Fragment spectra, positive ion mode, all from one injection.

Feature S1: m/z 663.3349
107.0841[3],
121.1004[3] (C9H13+),
125.0975[5],
145.0500[4] (C6H9O4+),
153.0882[4] (C7H14NaO2+),
163.1121[4] (C11H15O+),
165.0898[4],
171.1008[5] (C9H15O3+),
184.0725[3] (C9H12O4+•),
211.0934[4] (C9H16NaO4+),
227.1297[11],
228.1331[3],
241.1555[3] (C15H22NaO+),
249.1099[27] (C12H18NaO4+),
250.1128[3],
263.2365[4] (C18H31O+),
305.1740[4],
337.2713[3] (C19H38NaO3+),
437.2121[11] (C21H34NaO8+),
438.2187[5],
457.2496[3],
475.2312[21],
476.2310[5],
477.2355[3],
501.2978[3],
660.3622[3],
661.3960[7],
663.3339[100] (C33H52NaO12+ precursor)
Call: Likely formula C33H52O12 ([M+Na]+, ion C33H52NaO12+). Another ion of the same compound would help confirm this. Confidence 0.80. Eluted at 334 s.

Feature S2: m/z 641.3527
97.1011[9] (C7H13+),
107.0863[8] (C8H11+),
109.1043[7],
125.0957[17] (C8H13O+),
135.0811[7] (C9H11O+),
153.0907[6] (C9H13O2+),
157.0864[6] (C8H13O3+),
163.1126[13] (C11H15O+),
171.1008[16] (C9H15O3+),
173.0953[5] (C12H13O+),
173.1152[6],
181.1240[15],
183.0994[6],
189.1117[29] (C9H17O4+),
203.1246[6],
209.1183[17] (C12H17O3+),
213.1160[5],
227.1282[100] (C12H19O4+),
228.1315[15],
379.2125[5] (C21H31O6+),
397.2215[25] (C21H33O7+),
398.2264[6],
415.2331[12] (C21H35O8+),
435.2394[5] (C24H35O7+),
453.2477[21] (C24H37O8+),
454.2565[15] (C24H38O8+•),
623.3384[11],
639.3356[9]
Call: Likely formula C33H52O12 ([M+H]+, ion C33H53O12+). Confidence 0.82. Eluted at 334 s.

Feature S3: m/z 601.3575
97.0995[9],
107.0838[20],
123.1165[18] (C9H15+),
125.0971[30] (C8H13O+),
126.0987[15],
127.0778[10],
135.0800[9] (C9H11O+),
137.0948[10],
151.1118[17] (C10H15O+),
153.0908[22] (C9H13O2+),
171.1018[41] (C9H15O3+),
173.1230[11],
187.1304[9],
189.1124[58] (C9H17O4+),
217.1541[10],
227.1269[100] (C12H19O4+),
228.1314[14],
229.1578[10] (C16H21O+),
245.1334[11] (C19H17+),
397.2194[62],
398.2216[16],
413.2547[22] (C22H37O7+),
414.2555[19],
415.2326[49] (C21H35O8+),
416.2412[10] (C21H36O8+•),
583.3458[22] (C31H51O10+),
585.3297[12] (C30H49O11+),
599.3558[21]
Call: Ion formula probably C31H53O11+. Confidence 0.53. Eluted at 337 s.

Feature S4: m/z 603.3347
97.1018[10] (C7H13+),
111.0818[10],
121.1026[8],
125.0953[21] (C8H13O+),
149.0962[9] (C10H13O+),
151.0761[13] (C9H11O2+),
153.0908[22] (C9H13O2+),
157.0851[12] (C8H13O3+),
161.0953[11] (C11H13O+),
163.1116[8] (C11H15O+),
171.1033[22],
185.0825[9],
189.1118[36] (C9H17O4+),
213.1117[9] (C11H17O4+),
227.1280[100] (C12H19O4+),
228.1334[13],
245.1367[11],
279.1534[10],
379.2086[10],
383.2105[9],
397.2218[27] (C21H33O7+),
415.2319[27] (C21H35O8+),
416.2317[16],
425.3395[11],
583.3429[8],
585.3207[10],
601.3643[21],
603.3422[15] (C30H51O12+ precursor)
Call: Ion formula probably C30H51O12+. This scan alone may not settle the call. Confidence 0.77. Eluted at 338 s.

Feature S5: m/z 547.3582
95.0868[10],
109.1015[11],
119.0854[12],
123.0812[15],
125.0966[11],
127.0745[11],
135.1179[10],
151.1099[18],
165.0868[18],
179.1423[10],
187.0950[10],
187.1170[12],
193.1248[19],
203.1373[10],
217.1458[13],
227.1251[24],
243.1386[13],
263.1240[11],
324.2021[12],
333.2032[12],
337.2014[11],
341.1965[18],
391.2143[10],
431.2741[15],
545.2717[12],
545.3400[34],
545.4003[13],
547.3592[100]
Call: Small ions: 135.1179 C10H15+, 125.0966 C8H13O+, 123.0812 C8H11O+, 119.0854 C9H11+, 109.1015 C8H13+. Formula: undetermined. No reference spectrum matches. Eluted at 342 s.

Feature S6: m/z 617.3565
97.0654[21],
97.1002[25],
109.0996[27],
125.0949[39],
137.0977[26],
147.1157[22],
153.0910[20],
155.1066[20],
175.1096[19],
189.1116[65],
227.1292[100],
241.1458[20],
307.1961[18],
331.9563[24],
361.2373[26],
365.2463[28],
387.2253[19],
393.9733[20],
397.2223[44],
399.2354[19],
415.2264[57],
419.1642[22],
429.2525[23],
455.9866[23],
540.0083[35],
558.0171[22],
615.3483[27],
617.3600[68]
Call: Small ions: 97.1002 C7H13+, 97.0654 C6H9O+. Formula: undetermined. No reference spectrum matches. Eluted at 345 s.

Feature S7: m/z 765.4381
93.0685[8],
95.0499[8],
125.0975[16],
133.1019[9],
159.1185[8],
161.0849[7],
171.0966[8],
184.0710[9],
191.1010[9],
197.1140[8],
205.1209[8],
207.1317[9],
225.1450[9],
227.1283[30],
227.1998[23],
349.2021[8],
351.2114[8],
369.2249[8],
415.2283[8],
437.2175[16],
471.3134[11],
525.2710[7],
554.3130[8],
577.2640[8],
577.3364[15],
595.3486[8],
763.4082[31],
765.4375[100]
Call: Small ions: 133.1019 C10H13+, 95.0499 C6H7O+. Formula: undetermined. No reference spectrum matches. Eluted at 350 s.

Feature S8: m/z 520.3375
86.0979[7],
109.0980[6],
113.0973[4],
121.0625[5],
123.0536[5],
124.9808[5],
125.0943[6],
131.0459[4],
137.0938[5],
147.1161[7] (C11H15+),
149.0954[5] (C10H13O+),
171.1153[4],
177.0913[4] (C11H13O2+),
184.0731[100] (C5H15NO4P+),
185.0762[6],
189.1136[5],
191.1088[4],
193.1203[6],
224.1494[5],
227.1253[5],
245.1049[5],
247.1520[5],
281.1637[4],
403.2092[5],
459.3113[5],
517.3083[5],
518.3137[6],
520.3359[9] (C26H51NO7P+ precursor)
Call: Likely formula C26H50NO7P ([M+H]+, ion C26H51NO7P+). This scan alone may not settle the call. Confidence 0.79. Eluted at 352 s.

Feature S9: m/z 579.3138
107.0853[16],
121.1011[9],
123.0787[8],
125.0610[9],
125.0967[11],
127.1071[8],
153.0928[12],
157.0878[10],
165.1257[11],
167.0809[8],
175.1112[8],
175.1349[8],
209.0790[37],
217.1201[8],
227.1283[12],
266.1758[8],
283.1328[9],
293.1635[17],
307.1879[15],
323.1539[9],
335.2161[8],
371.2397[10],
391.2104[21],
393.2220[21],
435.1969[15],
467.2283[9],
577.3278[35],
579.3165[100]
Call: Small ions: 125.0967 C8H13O+, 121.1011 C9H13+, 107.0853 C8H11+. Formula: undetermined. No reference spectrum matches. Eluted at 372 s.

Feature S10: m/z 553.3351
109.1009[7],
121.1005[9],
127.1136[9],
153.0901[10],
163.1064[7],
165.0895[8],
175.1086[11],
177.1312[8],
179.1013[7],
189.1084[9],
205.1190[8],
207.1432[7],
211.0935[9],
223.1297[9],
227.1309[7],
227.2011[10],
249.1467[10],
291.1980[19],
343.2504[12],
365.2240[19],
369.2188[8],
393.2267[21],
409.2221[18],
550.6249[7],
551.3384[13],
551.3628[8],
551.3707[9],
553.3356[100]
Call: The ion is C28H50NaO9+. Another ion of the same compound would help confirm this. Eluted at 375 s.

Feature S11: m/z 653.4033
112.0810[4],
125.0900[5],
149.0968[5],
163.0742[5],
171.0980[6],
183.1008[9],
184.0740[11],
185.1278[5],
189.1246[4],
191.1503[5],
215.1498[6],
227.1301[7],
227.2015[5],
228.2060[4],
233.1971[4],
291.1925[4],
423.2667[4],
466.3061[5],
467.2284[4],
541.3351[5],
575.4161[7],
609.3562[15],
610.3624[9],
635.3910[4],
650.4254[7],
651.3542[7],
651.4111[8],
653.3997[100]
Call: Losses from the precursor: H2O to 635.3910. Small ions: 149.0968 C10H13O+. Formula: undetermined. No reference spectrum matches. Eluted at 375 s.

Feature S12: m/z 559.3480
97.1005[19] (C7H13+),
105.0708[13] (C8H9+),
108.0862[11],
109.1015[12] (C8H13+),
111.0419[12],
125.0961[44] (C8H13O+),
127.1121[13] (C8H15O+),
134.0945[12],
153.0927[17],
171.1015[23] (C9H15O3+),
173.0968[14] (C12H13O+),
185.1004[10],
189.1126[44] (C9H17O4+),
189.1631[9] (C14H21+),
191.1057[13] (C12H15O2+),
193.1157[16],
212.1460[9],
221.1175[11] (C13H17O3+),
227.1272[100] (C12H19O4+),
245.1380[15] (C12H21O5+),
277.1721[13],
371.2440[41] (C20H35O6+),
397.2218[36] (C21H33O7+),
398.2238[11],
399.2263[12],
415.2300[23],
503.2864[10] (C25H43O10+),
541.3371[11] (C29H49O9+)
Call: Ion formula probably C29H51O10+. Eluted at 379 s.

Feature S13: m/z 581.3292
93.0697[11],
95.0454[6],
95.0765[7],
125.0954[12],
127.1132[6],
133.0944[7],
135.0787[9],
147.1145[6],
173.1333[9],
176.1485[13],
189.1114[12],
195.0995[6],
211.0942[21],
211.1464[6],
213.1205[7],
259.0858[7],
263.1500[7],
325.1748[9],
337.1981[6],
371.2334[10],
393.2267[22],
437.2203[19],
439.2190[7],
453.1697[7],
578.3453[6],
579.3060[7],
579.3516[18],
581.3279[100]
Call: Ion formula probably C29H50NaO10+. This scan alone may not settle the call. Eluted at 379 s.

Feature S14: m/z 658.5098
85.1001[14],
89.0594[35] (C4H9O2+),
109.1020[14] (C8H13+),
117.0903[10] (C6H13O2+),
125.0991[10],
131.0697[11] (C6H11O3+),
133.0857[100] (C6H13O3+),
134.0876[20],
147.0791[11],
151.1082[15],
177.1112[67] (C8H17O4+),
178.1137[12],
183.2085[15],
221.1383[16] (C10H21O5+),
223.1566[14] (C13H21NO2+•),
227.1297[27] (C15H17NO+•),
239.1482[12] (C10H23O6+),
267.1578[11] (C15H23O4+),
271.2598[15],
283.1841[11],
315.2862[17],
319.1783[10],
333.1668[12],
397.2446[12],
641.4871[25] (C33H69O11+),
642.4855[12],
655.4255[10],
658.5045[18] (C33H72NO11+ precursor)
Call: Ion formula probably C33H72NO11+. Confidence 0.77. Eluted at 394 s.

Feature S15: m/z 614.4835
89.0596[40] (C4H9O2+),
109.1031[9],
113.0932[9],
117.0902[13] (C6H13O2+),
133.0850[100] (C6H13O3+),
134.0888[18],
145.1005[12] (C11H13+),
149.0889[14],
161.1310[14],
175.0955[11] (C8H15O4+),
177.1112[52] (C8H17O4+),
183.2126[29],
187.0700[9],
213.1130[12] (C11H17O4+),
221.1422[16] (C13H19NO2+•),
228.0952[12],
269.1506[9],
283.1789[17] (C15H25NO4+•),
283.2163[10],
292.1588[10],
315.2883[11] (C19H39O3+),
327.2003[9] (C14H31O8+),
415.2525[37] (C18H39O10+),
416.2390[11],
481.3276[11],
597.4551[36] (C31H65O10+),
598.4610[24],
614.4811[16] (C31H68NO10+ precursor)
Call: Likely formula C31H64O10 ([M+NH4]+, ion C31H68NO10+). Class: Organooxygen compounds. Confidence 0.74. Eluted at 395 s.
Candidates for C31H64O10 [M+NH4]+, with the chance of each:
- CCCCCCCCCCCCCOCCOCCOCCOCCOCCOCCOCCOCCOCCO (0.19)
- other (0.81)

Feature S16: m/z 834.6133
89.0594[41] (C4H9O2+),
113.1331[12] (C8H17+),
117.0898[20],
131.0694[8] (C6H11O3+),
133.0863[100] (C6H13O3+),
134.0906[8],
159.1023[10] (C8H15O3+),
161.1195[11] (C11H15N+•),
175.1022[10],
177.1123[56] (C8H17O4+),
178.1154[8],
179.1254[13],
183.2104[17] (C13H27+),
184.0723[10],
221.1360[21],
227.1335[11],
228.2395[9],
239.1723[9],
265.1696[9],
271.2609[19],
309.1927[16] (C14H29O7+),
315.2942[13] (C22H37N+•),
571.4687[9],
817.5844[34] (C41H85O15+),
818.5890[17],
819.6121[15],
832.4975[8],
834.6119[60] (C41H88NO15+ precursor)
Call: Ion formula probably C41H88NO15+. Class: Organooxygen compounds. Confidence 0.58. Eluted at 395 s.
Candidates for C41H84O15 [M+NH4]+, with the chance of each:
- CCCCCCCCCCCCCOCCOCCOCCOCCOCCOCCOCCOCCOCCOCCOCCOCCOCCOCCO (0.32)
- other (0.68)

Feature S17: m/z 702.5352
89.0581[57],
95.0842[7],
97.1005[13] (C7H13+),
111.1167[7] (C8H15+),
117.0911[17] (C6H13O2+),
125.1323[10] (C9H17+),
127.1522[10],
128.1510[7],
133.0858[100] (C6H13O3+),
134.0871[6],
175.0967[9] (C8H15O4+),
177.1118[55] (C8H17O4+),
183.2115[15] (C13H27+),
221.1399[21] (C10H21O5+),
222.1405[7],
227.2407[9],
265.1658[10] (C12H25O6+),
271.2626[24] (C17H35O2+),
272.2649[9],
315.2880[23] (C19H39O3+),
327.2035[7],
503.3065[8] (C22H47O12+),
641.4727[8],
685.5091[30] (C35H73O12+),
686.5108[7],
687.5124[7],
699.4353[7],
702.5328[30] (C35H76NO12+ precursor)
Call: [M+NH4]+ of C35H72O12; a weak lead is CCCCCCCCCCCCCOCCOCCOCCOCCOCCOCCOCCOCCOCCOCCOCCO or something close to it. Class: Organooxygen compounds. Confidence 0.51. Eluted at 398 s.
Candidates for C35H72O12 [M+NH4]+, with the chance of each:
- CCCCCCCCCCCCCOCCOCCOCCOCCOCCOCCOCCOCCOCCOCCOCCO (0.41)
- CC(C)CCCCCCCCCCOCCOCCOCCOCCOCCOCCOCCOCCOCCOCCOCCO (0.07)
- other (0.52)

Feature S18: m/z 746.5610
89.0586[44],
113.1307[12],
117.0913[13] (C6H13O2+),
131.0697[11] (C6H11O3+),
133.0854[100] (C6H13O3+),
134.0908[10],
155.1073[7] (C9H15O2+),
175.0964[10] (C8H15O4+),
177.1112[61] (C8H17O4+),
178.1161[7],
183.2087[16],
189.1191[7],
193.1162[7],
221.1390[18] (C10H21O5+),
227.1306[15] (C15H17NO+•),
227.2343[10],
265.1622[16],
271.2637[21] (C17H35O2+),
272.2668[7],
283.1789[9],
315.2906[10] (C19H39O3+),
353.2180[8] (C16H33O8+),
371.2250[8],
547.3307[17] (C24H51O13+),
729.5337[32] (C37H77O13+),
730.5377[12],
743.4636[11],
746.5588[44] (C37H80NO13+ precursor)
Call: Ion formula probably C37H80NO13+. Confidence 0.53. Eluted at 398 s.
Candidates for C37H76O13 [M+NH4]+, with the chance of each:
- CCCCCCCCCCCCCOCCOCCOCCOCCOCCOCCOCCOCCOCCOCCOCCOCCO (0.28)
- CC(C)CCCCCCCCCCOCCOCCOCCOCCOCCOCCOCCOCCOCCOCCOCCOCCO (0.04)
- CCCCCCC(CCCCC)COCCOCCOCCOCCOCCOCCOCCOCCOCCOCCOCCOCCO (0.03)
- other (0.65)

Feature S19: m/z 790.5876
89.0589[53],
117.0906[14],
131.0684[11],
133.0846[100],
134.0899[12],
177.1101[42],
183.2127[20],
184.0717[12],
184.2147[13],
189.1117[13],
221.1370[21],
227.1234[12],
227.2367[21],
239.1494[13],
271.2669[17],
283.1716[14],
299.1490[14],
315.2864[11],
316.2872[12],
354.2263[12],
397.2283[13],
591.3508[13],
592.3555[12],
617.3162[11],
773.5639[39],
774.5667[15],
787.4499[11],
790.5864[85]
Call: Ion formula probably C39H84NO14+. This scan alone may not settle the call. Eluted at 398 s.

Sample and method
Species: Homo sapiens
Acquired on: maXis
Method: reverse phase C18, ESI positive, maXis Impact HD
Material: face skin swab
Side: Right
Treatment: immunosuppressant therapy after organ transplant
Clinical group: transplant recipients, chronic illness
Time: lab visit
Extract: methanol 100%
Title: ImmunosuppressantStudy Skin mzXML PUBLIC
Repository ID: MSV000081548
